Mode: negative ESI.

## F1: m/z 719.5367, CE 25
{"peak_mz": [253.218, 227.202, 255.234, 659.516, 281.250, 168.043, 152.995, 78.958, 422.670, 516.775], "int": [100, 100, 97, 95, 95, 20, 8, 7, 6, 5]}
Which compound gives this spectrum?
Best ion formula, uncertain: C38H76N2O8P-. The spectrum may be mixed. RT = 7.6 min.
Peak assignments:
- 659.516: C36H72N2O6P- (C2H4O2 lost)
- 281.250: C18H33O2-
- 255.234: C16H31O2-
- 253.218: C16H29O2-
- 227.202: C14H27O2-
- 168.043: C8H8O4-•

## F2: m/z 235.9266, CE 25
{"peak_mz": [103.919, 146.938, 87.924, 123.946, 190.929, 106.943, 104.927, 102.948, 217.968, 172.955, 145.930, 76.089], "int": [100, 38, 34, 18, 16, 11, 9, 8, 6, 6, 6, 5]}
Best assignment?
Likely inorganic or metal-containing ion. RT = 7.6 min

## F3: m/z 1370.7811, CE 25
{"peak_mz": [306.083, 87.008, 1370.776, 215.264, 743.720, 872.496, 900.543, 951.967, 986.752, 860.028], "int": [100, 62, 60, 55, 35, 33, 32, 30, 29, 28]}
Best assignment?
Tentatively CCCCCCCCCCCCCC=CC(O)C(COC1OC(CO)C(OC2OC(CO)C(OC3OC(CO)C(O)C(O)C3NC(C)=O)C(OC3(C(=O)O)CC(O)C(NC(=O)CO)C(C(O)C(O)CO)O3)C2O)C(O)C1O)NC(=O)CCCCCCCCCCCCCCC or a related isomer (C65H117N3O27, [M-H]-). A better scan would help confirm this. RT = 7.6 min.
Possible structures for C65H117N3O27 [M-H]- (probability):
- CCCCCCCCCCCCCC=CC(O)C(COC1OC(CO)C(OC2OC(CO)C(OC3OC(CO)C(O)C(O)C3NC(C)=O)C(OC3(C(=O)O)CC(O)C(NC(=O)CO)C(C(O)C(O)CO)O3)C2O)C(O)C1O)NC(=O)CCCCCCCCCCCCCCC 35%
- none of these 65%
Peak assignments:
- 1370.776: C65H116N3O27- precursor
- 306.083: C11H16NO9-

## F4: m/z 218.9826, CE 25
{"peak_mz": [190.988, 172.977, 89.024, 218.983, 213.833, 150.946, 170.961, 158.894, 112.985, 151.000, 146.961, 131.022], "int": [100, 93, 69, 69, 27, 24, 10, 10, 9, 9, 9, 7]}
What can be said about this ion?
Likely inorganic or metal-containing ion. RT = 7.6 min

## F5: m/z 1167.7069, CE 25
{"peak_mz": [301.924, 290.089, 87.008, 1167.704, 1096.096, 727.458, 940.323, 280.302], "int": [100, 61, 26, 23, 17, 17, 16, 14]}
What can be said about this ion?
Best ion formula, uncertain: C57H103N2O22-. A better scan would help confirm this. RT = 7.5 min

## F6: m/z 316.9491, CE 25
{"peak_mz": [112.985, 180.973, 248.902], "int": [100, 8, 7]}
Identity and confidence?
Likely inorganic or metal-containing ion. RT = 7.5 min

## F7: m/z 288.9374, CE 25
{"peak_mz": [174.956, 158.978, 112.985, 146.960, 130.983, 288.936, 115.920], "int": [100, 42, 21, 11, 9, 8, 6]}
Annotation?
Likely inorganic or metal-containing ion. RT = 7.5 min

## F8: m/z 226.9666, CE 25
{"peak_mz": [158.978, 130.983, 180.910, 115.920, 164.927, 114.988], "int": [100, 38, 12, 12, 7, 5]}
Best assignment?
Likely inorganic or metal-containing ion. RT = 7.5 min

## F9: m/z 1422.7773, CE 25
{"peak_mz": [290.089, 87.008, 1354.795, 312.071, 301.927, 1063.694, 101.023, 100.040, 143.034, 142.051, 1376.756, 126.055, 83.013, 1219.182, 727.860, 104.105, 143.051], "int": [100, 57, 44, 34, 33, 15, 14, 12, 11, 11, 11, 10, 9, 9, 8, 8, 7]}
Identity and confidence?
Tentatively CCCCCCCCCCCCCC=CC(O)C(COC1OC(CO)C(OC2OC(CO)C(OC3OC(COC4(C(=O)O)CC(O)C(NC(C)=O)C(C(O)C(O)CO)O4)C(O)C(O)C3NC(C)=O)C(O)C2O)C(O)C1O)NC(=O)CCCCCCCCCCCCCCC or a related isomer (C65H117N3O26, [M-H+HCOONa]-). Likely class: Sphingolipids. This ion alone may not settle the call. RT = 7.5 min.
Peak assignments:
- 312.071: C11H15NNaO8-
- 301.927: C4NO15-
- 290.089: C11H16NO8-
- 143.051: C10H7O-
- 142.051: C6H8NO3-
- 126.055: C4H9NNaO2-
- 100.040: C4H6NO2-

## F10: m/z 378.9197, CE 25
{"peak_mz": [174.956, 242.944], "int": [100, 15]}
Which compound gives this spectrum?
Likely inorganic or metal-containing ion. RT = 7.5 min

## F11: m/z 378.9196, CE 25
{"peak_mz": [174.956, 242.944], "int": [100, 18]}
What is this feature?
Likely inorganic or metal-containing ion. RT = 7.6 min

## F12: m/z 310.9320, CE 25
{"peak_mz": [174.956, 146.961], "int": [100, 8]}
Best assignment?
Likely inorganic or metal-containing ion. RT = 7.6 min

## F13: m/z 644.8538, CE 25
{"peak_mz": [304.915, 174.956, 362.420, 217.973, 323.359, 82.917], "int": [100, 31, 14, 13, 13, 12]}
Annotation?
Likely inorganic or metal-containing ion. RT = 7.5 min

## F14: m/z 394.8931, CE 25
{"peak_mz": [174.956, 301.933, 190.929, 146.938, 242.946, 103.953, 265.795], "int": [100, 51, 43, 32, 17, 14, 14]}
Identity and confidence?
Likely inorganic or metal-containing ion. RT = 7.5 min

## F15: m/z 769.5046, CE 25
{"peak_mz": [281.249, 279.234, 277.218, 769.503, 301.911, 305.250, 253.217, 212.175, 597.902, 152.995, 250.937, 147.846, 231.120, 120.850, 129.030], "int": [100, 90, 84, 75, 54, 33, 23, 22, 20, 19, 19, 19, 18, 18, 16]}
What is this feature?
C42H74O10P-; most likely C42H75O10P as [M-H]-. No structure assigned. Likely class: Glycerophospholipids. A better scan would help confirm this. RT = 7.5 min.
Peak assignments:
- 769.503: C42H74O10P- precursor
- 305.250: C20H33O2-
- 281.249: C18H33O2-
- 279.234: C18H31O2-
- 277.218: C18H29O2-

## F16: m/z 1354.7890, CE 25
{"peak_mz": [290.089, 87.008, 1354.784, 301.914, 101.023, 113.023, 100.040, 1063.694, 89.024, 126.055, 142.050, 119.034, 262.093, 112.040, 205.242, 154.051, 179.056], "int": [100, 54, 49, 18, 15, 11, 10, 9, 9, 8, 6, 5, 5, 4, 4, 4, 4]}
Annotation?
Tentatively CCCCCCCCCCCCCC=CC(O)C(COC1OC(CO)C(OC2OC(CO)C(OC3OC(COC4(C(=O)O)CC(O)C(NC(C)=O)C(C(O)C(O)CO)O4)C(O)C(O)C3NC(C)=O)C(O)C2O)C(O)C1O)NC(=O)CCCCCCCCCCCCCCC or a related isomer (C65H117N3O26, [M-H]-). Likely class: Sphingolipids. RT = 7.5 min.
Possible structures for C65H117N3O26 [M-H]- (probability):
- GM2 d18:1/16:0, CCCCCCCCCCCCCC=CC(O)C(COC1OC(CO)C(OC2OC(CO)C(OC3OC(CO)C(O)C(O)C3NC(C)=O)C(OC3(C(=O)O)CC(O)C(NC(C)=O)C(C(O)C(O)CO)O3)C2O)C(O)C1O)NC(=O)CCCCCCCCCCCCCCC 30%
- GM2 d20:1/14:0, CCCCCCCCCCCCCCCC=CC(O)C(COC1OC(CO)C(OC2OC(CO)C(OC3OC(CO)C(O)C(O)C3NC(C)=O)C(OC3(C(=O)O)CC(O)C(NC(C)=O)C(C(O)C(O)CO)O3)C2O)C(O)C1O)NC(=O)CCCCCCCCCCCCC 23%
- CCCCCCCCCCCCCC=CC(O)C(COC1OC(CO)C(OC2OC(CO)C(OC3OC(COC4(C(=O)O)CC(O)C(NC(C)=O)C(C(O)C(O)CO)O4)C(O)C(O)C3NC(C)=O)C(O)C2O)C(O)C1O)NC(=O)CCCCCCCCCCCCCCC 3%
- none of these 44%
Peak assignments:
- 1354.784: C65H116N3O26- precursor
- 290.089: C11H16NO8-
- 262.093: C10H16NO7-
- 179.056: C6H11O6-
- 154.051: C7H8NO3-
- 113.023: C3H3N3O2-•
- 112.040: C5H6NO2-
- 100.040: C4H6NO2-

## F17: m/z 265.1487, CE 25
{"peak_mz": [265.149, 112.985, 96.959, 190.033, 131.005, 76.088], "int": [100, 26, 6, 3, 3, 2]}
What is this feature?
Best ion formula, uncertain: C12H25O4S-. A better scan would help confirm this. RT = 7.6 min

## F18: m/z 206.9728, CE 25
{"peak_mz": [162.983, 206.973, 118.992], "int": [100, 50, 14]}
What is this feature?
Likely inorganic or metal-containing ion. RT = 7.6 min

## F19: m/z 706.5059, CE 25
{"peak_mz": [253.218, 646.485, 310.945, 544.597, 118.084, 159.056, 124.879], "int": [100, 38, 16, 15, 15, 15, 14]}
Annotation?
Best ion formula, uncertain: C37H73NO9P-. RT = 7.6 min.
Peak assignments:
- 646.485: C35H69NO7P- (C2H4O2 lost)
- 253.218: C16H29O2-

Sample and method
Organism: Homo sapiens
Acquired on: ABI Sciex 6600 TripleTOF
Study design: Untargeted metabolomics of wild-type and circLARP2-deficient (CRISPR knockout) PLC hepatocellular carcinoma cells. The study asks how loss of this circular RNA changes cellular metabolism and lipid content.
Genotype: circLARP2 knockout
Strain: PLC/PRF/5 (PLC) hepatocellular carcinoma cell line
Material: Cultured cells
Sample: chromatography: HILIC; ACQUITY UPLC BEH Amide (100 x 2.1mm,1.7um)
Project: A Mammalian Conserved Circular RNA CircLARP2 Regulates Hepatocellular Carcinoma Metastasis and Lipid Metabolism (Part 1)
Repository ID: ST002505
